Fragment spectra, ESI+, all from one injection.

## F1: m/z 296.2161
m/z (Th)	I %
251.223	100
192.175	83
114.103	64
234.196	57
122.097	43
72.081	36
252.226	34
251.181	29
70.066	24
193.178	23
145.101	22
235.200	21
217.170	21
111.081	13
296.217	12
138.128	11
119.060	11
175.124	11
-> Low-mass fragments fit 138.128 C9H16N+, 122.097 C8H12N+, 114.103 C5H12N3+. RT 233 s.

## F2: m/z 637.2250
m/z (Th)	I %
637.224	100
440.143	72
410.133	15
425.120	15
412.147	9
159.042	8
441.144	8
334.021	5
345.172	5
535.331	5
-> The ion is C32H38NaO12+. RT 243 s.

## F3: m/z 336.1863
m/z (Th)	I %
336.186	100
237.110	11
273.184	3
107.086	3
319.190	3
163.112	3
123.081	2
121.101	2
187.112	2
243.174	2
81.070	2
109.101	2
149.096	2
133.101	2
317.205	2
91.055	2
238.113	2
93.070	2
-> Low-mass fragments fit 133.101 C10H13+, 123.081 C8H11O+, 121.101 C9H13+, 109.101 C8H13+, 107.086 C8H11+, 93.070 C7H9+, 81.070 C6H9+. RT 240 s.

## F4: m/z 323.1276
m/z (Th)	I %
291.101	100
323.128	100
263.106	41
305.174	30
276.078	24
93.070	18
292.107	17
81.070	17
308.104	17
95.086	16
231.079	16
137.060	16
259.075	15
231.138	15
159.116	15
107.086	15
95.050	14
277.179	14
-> The ion is C20H19O4+. RT 235 s.

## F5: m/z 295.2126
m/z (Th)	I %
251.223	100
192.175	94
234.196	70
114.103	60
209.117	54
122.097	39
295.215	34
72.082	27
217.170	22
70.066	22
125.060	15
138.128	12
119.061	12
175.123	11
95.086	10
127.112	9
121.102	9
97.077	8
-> Tentative formulas, best first: C15H27N4O2+ (77% of fragment height). Mass differences fit CO2 to 251.223. Low-mass fragments fit 138.128 C9H16N+, 122.097 C8H12N+, 119.061 C7H7N2+, 114.103 C5H12N3+, 95.086 C7H11+. RT 233 s.

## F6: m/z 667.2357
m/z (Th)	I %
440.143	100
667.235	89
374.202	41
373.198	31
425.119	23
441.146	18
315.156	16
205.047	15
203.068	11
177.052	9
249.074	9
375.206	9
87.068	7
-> The ion is C33H40NaO13+. RT 241 s.

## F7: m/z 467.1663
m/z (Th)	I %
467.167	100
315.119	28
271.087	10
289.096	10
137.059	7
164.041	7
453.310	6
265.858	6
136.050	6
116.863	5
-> The ion is C24H28NaO8+. Another ion of the same compound would help confirm this. RT 239 s.

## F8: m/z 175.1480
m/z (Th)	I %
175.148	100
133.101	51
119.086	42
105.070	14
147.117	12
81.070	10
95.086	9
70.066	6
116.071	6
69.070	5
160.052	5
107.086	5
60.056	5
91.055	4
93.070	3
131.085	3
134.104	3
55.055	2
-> Mass differences fit C2H4 to 147.117, C3H6 to 133.101, C4H8 to 119.086. Low-mass fragments fit 147.117 C11H15+, 133.101 C10H13+, 131.085 C10H11+, 119.086 C9H11+, 107.086 C8H11+, 105.070 C8H9+, 95.086 C7H11+, 93.070 C7H9+, 91.055 C7H7+, 81.070 C6H9+. RT 244 s.

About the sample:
Instrument: Q Exactive
Sample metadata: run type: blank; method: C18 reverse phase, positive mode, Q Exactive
Dataset: ONR Primary - Stool and Plasma
